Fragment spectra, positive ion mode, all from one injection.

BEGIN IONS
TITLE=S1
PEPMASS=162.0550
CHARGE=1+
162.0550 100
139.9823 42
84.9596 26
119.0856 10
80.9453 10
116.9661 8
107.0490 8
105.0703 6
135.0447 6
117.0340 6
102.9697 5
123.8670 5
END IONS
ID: Ion formula C9H8NO2+; adduct and structure open. This scan alone may not settle the call. Eluted at 126 s.

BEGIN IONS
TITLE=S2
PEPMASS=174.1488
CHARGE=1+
156.1383 100 C9H18NO+ (loss of H2O)
174.1488 38 C9H20NO2+ precursor
146.0600 22
69.0702 19 C5H9+
148.9770 10
121.1010 9 C9H13+ (loss of 2 H2O + NH3)
156.1022 8
97.1013 6 C7H13+ (loss of C2H7NO2)
157.1418 5
130.9666 5
139.1115 5 C9H15O+ (loss of H2O + NH3)
95.0854 4
55.0547 3
106.9739 3
END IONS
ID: Tentatively 9-aminononanoic acid, NCCCCCCCCC(=O)O (C9H19NO2, [M+H]+). Confidence 0.64. Eluted at 104 s.
Structure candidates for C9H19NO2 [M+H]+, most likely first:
9-aminononanoic acid, NCCCCCCCCC(=O)O: 0.64
not listed: 0.36

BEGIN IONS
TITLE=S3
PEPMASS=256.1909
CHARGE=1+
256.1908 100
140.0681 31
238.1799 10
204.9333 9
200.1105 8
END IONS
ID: Tentative composition C14H26NO3+. Eluted at 123 s.

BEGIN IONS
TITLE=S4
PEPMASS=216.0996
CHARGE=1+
157.0262 100 C8H6NaO2+ (loss of C3H9N)
144.0807 36 C10H10N+ (loss of CH5NaO2)
199.0278 15
216.1001 12 C11H15NNaO2+ precursor
107.0494 8 C7H7O+
173.0481 6
98.1306 5
END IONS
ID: Tentative composition C11H15NNaO2+. Confidence 0.68. Eluted at 101 s.
Structure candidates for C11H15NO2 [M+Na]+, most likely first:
2-phenyl-2-(trimethylazaniumyl)acetate, C[N+](C)(C)C(C(=O)[O-])c1ccccc1: 0.10
not listed: 0.90

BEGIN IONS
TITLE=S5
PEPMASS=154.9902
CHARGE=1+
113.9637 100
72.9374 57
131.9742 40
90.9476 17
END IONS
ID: Likely inorganic or metal-containing ion. Confidence 0.80. Eluted at 112 s.

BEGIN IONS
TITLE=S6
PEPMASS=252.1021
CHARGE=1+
252.1020 100 C16H14NO2+ precursor
237.0787 21 C15H11NO2+•
80.1109 6
END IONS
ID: Ion C16H14NO2+, likely [M+H]+ of C16H13NO2; structure open. This scan alone may not settle the call. Confidence 0.72. Eluted at 128 s.

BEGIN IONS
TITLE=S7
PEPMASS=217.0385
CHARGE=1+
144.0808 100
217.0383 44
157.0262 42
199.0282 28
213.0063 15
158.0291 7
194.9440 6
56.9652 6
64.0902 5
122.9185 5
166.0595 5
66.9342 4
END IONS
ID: Precursor loses H2O to 199.0282. Eluted at 98 s.

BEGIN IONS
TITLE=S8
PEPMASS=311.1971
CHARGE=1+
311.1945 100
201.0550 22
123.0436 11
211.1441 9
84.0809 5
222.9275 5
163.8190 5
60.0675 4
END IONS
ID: Fragments with one fitting formula: 123.0436 C7H7O2+, 84.0809 C5H10N+. Often a marker: 84.0809 (lysine or pipecolate immonium); isomers are possible. Eluted at 132 s.

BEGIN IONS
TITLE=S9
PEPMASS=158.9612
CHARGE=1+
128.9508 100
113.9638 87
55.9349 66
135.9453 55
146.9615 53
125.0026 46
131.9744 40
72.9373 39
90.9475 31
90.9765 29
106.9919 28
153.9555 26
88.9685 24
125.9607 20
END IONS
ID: Likely inorganic or metal-containing ion. Confidence 0.80. Eluted at 95 s.

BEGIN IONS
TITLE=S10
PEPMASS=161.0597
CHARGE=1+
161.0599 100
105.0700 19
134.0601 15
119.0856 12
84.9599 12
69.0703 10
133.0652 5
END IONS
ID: Ion formula C10H9O2+; adduct and structure open. Eluted at 138 s.

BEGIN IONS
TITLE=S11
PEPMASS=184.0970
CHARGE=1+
124.0757 100 C7H10NO+ (loss of C2H4O2)
184.0966 68 C9H14NO3+ precursor
138.0912 35 C8H12NO+ (loss of CH2O2)
166.0866 31 C9H12NO2+ (loss of H2O)
110.0599 16 C6H8NO+ (loss of C3H6O2)
84.9599 12
150.0255 10
56.9651 8
141.0211 7
149.0171 6
96.0814 5 C6H10N+ (loss of C3H4O3)
54.0684 5
END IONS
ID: Ion C9H14NO3+, likely [M+H]+ of C9H13NO3; structure open. Confidence 0.89. Eluted at 142 s.
Structure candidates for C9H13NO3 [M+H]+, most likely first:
CC1(C)OC(=O)C2C(=O)NCCC21: 0.07
O=C(O)CC12CCCN1C(=O)CC2 (in silico): 0.04
not listed: 0.89

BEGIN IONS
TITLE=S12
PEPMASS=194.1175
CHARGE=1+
194.1175 100 C11H16NO2+ precursor
135.0439 53 C8H7O2+ (loss of C3H9N)
58.0656 19 C3H8N+
84.9597 6
107.0491 4 C7H7O+ (loss of C4H9NO)
188.9246 4
136.0472 3
END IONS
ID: Tentatively (4-carboxyphenyl)methyl-trimethylazanium, C[N+](C)(C)Cc1ccc(C(=O)O)cc1 (C11H16NO2, [M]+). Confidence 0.56. Eluted at 93 s.
Structure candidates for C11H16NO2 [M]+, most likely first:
(4-carboxyphenyl)methyl-trimethylazanium, C[N+](C)(C)Cc1ccc(C(=O)O)cc1: 0.56
(3-carboxyphenyl)methyl-trimethylazanium, C[N+](C)(C)Cc1cccc(C(=O)O)c1: 0.06
not listed: 0.38

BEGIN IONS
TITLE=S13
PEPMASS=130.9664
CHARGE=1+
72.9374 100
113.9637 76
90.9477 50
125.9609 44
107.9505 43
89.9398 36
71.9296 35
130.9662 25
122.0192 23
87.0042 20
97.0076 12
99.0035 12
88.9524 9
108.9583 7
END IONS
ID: Likely iron adduct ion: FeC2H5NO2+. Confidence 0.97. Eluted at 124 s.

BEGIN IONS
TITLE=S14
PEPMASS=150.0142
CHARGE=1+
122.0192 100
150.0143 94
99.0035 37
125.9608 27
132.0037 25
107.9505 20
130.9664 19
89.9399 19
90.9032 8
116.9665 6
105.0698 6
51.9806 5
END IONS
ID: Precursor loses H2O to 132.0037, CO to 122.0192. Eluted at 110 s.

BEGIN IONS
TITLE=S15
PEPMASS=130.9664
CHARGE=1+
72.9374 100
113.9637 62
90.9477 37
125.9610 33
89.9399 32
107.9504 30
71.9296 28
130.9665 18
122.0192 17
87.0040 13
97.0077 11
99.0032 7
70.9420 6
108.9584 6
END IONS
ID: Likely inorganic or metal-containing ion. Confidence 0.80. Eluted at 93 s.

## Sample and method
MS platform: Q Exactive
Run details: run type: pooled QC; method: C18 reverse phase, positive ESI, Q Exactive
Study: SD Zoo - Rhino fecal samples 2019
Tags: Rhino, fecal
